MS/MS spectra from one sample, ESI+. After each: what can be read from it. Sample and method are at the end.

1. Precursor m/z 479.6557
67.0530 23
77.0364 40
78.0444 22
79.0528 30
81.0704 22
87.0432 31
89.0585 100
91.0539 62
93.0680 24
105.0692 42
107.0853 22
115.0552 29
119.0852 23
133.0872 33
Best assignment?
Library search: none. No confident formula. Fragments with one fitting formula: 119.0852 C9H11+, 107.0853 C8H11+, 91.0539 C7H7+, 81.0704 C6H9+. It comes off at 5.5 min.

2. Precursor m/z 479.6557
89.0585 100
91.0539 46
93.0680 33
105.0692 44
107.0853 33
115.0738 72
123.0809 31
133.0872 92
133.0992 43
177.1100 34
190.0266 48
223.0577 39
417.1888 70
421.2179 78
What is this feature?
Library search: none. No confident formula. Fragments with one fitting formula: 123.0809 C8H11O+, 107.0853 C8H11+, 91.0539 C7H7+. It comes off at 5.5 min.

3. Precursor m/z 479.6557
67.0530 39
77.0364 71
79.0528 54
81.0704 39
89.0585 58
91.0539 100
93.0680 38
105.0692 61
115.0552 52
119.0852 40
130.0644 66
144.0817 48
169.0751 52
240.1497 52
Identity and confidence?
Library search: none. No confident formula. Fragments with one fitting formula: 119.0852 C9H11+, 91.0539 C7H7+, 81.0704 C6H9+. It comes off at 5.6 min.

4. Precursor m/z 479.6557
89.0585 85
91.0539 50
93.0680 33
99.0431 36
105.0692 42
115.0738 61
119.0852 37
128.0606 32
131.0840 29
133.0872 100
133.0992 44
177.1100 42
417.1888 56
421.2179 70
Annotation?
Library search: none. No confident formula. Fragments with one fitting formula: 119.0852 C9H11+, 91.0539 C7H7+. It comes off at 5.5 min.

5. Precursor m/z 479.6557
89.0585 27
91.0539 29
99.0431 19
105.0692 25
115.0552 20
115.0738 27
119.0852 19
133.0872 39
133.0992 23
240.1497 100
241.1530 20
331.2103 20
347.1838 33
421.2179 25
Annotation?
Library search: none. No confident formula. Fragments with one fitting formula: 119.0852 C9H11+, 91.0539 C7H7+. It comes off at 5.6 min.

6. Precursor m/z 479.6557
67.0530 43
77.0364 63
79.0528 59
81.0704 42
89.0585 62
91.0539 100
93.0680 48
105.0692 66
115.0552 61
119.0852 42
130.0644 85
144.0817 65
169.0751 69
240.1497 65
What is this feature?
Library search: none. No confident formula. Fragments with one fitting formula: 119.0852 C9H11+, 91.0539 C7H7+, 81.0704 C6H9+. It comes off at 5.6 min.

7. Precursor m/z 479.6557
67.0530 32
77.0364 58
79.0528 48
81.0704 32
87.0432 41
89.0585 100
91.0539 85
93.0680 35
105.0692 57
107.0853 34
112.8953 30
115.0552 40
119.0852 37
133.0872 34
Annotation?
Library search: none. No confident formula. Fragments with one fitting formula: 119.0852 C9H11+, 107.0853 C8H11+, 91.0539 C7H7+, 81.0704 C6H9+. It comes off at 5.5 min.

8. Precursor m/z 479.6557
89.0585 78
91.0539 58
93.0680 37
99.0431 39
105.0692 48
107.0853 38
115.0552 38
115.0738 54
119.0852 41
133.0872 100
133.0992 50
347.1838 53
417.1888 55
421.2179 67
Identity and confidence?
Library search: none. No confident formula. Fragments with one fitting formula: 119.0852 C9H11+, 107.0853 C8H11+, 91.0539 C7H7+. It comes off at 5.5 min.

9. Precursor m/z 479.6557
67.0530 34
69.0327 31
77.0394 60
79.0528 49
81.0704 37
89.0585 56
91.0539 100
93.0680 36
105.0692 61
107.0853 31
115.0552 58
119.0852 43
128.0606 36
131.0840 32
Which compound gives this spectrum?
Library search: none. No confident formula. Fragments with one fitting formula: 119.0852 C9H11+, 107.0853 C8H11+, 91.0539 C7H7+, 81.0704 C6H9+. It comes off at 5.6 min.

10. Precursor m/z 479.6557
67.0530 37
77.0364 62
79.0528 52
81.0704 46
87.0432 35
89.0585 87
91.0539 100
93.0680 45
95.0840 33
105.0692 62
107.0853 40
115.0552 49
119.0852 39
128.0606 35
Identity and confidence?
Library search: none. No confident formula. Fragments with one fitting formula: 119.0852 C9H11+, 107.0853 C8H11+, 91.0539 C7H7+, 81.0704 C6H9+. It comes off at 5.6 min.

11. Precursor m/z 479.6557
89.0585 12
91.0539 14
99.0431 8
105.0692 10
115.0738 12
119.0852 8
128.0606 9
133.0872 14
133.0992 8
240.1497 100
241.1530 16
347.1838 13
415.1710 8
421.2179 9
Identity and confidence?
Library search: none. No confident formula. Fragments with one fitting formula: 119.0852 C9H11+, 91.0539 C7H7+. It comes off at 5.6 min.

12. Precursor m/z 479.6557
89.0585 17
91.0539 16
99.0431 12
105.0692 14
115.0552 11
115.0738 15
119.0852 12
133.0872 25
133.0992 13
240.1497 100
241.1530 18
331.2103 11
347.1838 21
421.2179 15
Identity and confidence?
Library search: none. No confident formula. Fragments with one fitting formula: 119.0852 C9H11+, 91.0539 C7H7+. It comes off at 5.6 min.

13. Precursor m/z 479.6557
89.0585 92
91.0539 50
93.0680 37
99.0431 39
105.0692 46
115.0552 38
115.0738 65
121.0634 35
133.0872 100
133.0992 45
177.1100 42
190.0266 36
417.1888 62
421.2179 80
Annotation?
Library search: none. No confident formula. Fragments with one fitting formula: 91.0539 C7H7+. It comes off at 5.5 min.

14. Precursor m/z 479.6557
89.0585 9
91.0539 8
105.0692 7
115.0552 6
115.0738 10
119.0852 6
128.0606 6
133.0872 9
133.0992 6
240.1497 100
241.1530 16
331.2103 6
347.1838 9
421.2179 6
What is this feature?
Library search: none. No confident formula. Fragments with one fitting formula: 119.0852 C9H11+, 91.0539 C7H7+. It comes off at 5.6 min.

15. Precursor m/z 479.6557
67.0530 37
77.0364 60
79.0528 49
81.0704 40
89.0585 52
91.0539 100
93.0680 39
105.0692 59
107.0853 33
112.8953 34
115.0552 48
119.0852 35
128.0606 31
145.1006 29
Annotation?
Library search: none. No confident formula. Fragments with one fitting formula: 119.0852 C9H11+, 107.0853 C8H11+, 91.0539 C7H7+, 81.0704 C6H9+. It comes off at 5.6 min.

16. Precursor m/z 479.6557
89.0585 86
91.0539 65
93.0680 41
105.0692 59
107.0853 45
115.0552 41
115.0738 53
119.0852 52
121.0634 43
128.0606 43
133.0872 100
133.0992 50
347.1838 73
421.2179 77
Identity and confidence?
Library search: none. No confident formula. Fragments with one fitting formula: 119.0852 C9H11+, 107.0853 C8H11+, 91.0539 C7H7+. It comes off at 5.6 min.

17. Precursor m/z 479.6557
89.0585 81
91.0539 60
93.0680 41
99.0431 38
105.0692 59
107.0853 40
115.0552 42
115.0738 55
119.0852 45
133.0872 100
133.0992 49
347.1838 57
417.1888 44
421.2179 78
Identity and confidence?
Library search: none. No confident formula. Fragments with one fitting formula: 119.0852 C9H11+, 107.0853 C8H11+, 91.0539 C7H7+. It comes off at 5.6 min.

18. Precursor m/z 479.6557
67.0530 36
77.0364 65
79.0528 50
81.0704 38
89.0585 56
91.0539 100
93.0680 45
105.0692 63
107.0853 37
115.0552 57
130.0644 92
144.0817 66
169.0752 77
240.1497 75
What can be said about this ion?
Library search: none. No confident formula. Fragments with one fitting formula: 107.0853 C8H11+, 91.0539 C7H7+, 81.0704 C6H9+. It comes off at 5.6 min.

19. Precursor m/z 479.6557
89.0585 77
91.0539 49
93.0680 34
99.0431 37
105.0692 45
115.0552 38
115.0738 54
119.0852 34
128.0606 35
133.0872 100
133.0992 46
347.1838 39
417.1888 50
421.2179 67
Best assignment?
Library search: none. No confident formula. Fragments with one fitting formula: 119.0852 C9H11+, 91.0539 C7H7+. It comes off at 5.5 min.

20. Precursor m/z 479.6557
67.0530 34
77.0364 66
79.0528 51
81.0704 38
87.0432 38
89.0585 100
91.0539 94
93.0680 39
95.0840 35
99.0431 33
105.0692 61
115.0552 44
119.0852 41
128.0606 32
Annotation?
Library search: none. No confident formula. Fragments with one fitting formula: 119.0852 C9H11+, 91.0539 C7H7+, 81.0704 C6H9+. It comes off at 5.5 min.

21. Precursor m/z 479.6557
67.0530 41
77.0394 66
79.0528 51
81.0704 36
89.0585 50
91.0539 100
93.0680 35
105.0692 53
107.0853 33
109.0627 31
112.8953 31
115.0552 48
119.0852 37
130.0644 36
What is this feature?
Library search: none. No confident formula. Fragments with one fitting formula: 119.0852 C9H11+, 107.0853 C8H11+, 91.0539 C7H7+, 81.0704 C6H9+. It comes off at 5.6 min.

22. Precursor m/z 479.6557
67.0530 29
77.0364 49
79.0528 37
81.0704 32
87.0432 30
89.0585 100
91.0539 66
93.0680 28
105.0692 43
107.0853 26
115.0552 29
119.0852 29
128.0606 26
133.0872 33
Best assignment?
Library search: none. No confident formula. Fragments with one fitting formula: 119.0852 C9H11+, 107.0853 C8H11+, 91.0539 C7H7+, 81.0704 C6H9+. It comes off at 5.5 min.

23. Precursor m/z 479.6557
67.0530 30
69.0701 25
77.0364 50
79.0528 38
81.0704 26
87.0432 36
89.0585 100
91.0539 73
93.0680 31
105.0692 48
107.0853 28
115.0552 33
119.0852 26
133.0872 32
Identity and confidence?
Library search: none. No confident formula. Fragments with one fitting formula: 119.0852 C9H11+, 107.0853 C8H11+, 91.0539 C7H7+, 81.0704 C6H9+, 69.0701 C5H9+. It comes off at 5.5 min.

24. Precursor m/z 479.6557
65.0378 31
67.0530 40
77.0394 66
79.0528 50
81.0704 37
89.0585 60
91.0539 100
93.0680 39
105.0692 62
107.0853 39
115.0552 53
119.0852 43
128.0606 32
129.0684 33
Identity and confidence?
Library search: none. No confident formula. Fragments with one fitting formula: 119.0852 C9H11+, 107.0853 C8H11+, 91.0539 C7H7+, 81.0704 C6H9+. It comes off at 5.6 min.

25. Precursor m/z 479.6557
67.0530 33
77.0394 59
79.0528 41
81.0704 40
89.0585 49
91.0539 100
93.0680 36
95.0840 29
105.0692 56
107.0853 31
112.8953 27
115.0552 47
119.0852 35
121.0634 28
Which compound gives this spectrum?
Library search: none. No confident formula. Fragments with one fitting formula: 119.0852 C9H11+, 107.0853 C8H11+, 91.0539 C7H7+, 81.0704 C6H9+. It comes off at 5.6 min.

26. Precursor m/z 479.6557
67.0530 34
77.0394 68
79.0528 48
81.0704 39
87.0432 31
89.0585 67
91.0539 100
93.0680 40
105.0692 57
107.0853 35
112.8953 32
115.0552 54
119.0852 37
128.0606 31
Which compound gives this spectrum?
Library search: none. No confident formula. Fragments with one fitting formula: 119.0852 C9H11+, 107.0853 C8H11+, 91.0539 C7H7+, 81.0704 C6H9+. It comes off at 5.6 min.

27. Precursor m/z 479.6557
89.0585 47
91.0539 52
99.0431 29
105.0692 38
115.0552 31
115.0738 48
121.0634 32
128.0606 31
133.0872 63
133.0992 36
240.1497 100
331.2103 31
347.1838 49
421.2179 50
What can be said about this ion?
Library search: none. No confident formula. Fragments with one fitting formula: 91.0539 C7H7+. It comes off at 5.6 min.

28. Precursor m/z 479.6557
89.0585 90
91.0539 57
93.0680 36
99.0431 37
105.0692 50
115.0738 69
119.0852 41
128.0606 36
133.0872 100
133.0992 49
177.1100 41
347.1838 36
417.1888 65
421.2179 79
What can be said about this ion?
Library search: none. No confident formula. Fragments with one fitting formula: 119.0852 C9H11+, 91.0539 C7H7+. It comes off at 5.5 min.

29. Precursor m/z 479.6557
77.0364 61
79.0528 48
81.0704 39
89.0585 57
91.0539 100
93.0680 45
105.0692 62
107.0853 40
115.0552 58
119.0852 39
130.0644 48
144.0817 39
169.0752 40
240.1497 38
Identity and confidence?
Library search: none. No confident formula. Fragments with one fitting formula: 119.0852 C9H11+, 107.0853 C8H11+, 91.0539 C7H7+, 81.0704 C6H9+. It comes off at 5.6 min.

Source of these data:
Source given for the study: Water
Preparation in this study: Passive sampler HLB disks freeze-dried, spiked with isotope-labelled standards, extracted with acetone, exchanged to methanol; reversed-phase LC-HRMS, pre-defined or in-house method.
Material: river water passive sampler extract
Method: in-house method, reversed-phase LC-HRMS
Accession: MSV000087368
